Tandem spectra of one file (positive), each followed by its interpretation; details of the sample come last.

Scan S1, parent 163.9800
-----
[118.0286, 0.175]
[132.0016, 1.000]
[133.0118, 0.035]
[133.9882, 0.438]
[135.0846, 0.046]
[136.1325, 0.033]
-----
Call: Likely inorganic or metal-containing ion. This scan alone may not settle the call. Confidence 0.78. Eluted at 16.8 min.

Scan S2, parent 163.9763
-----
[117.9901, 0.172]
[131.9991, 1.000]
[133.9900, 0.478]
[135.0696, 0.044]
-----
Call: Likely inorganic or metal-containing ion. This scan alone may not settle the call. Confidence 0.78. Eluted at 17.4 min.

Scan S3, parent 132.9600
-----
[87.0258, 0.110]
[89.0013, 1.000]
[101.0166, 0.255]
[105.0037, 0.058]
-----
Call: Likely inorganic or metal-containing ion. This scan alone may not settle the call. Confidence 0.78. Eluted at 17.9 min.

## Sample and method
Source: Homo sapiens
Acquired on: LTQ Orbitrap Velos (Thermo Scientific)
Sample metadata: material: maternal plasma
Title: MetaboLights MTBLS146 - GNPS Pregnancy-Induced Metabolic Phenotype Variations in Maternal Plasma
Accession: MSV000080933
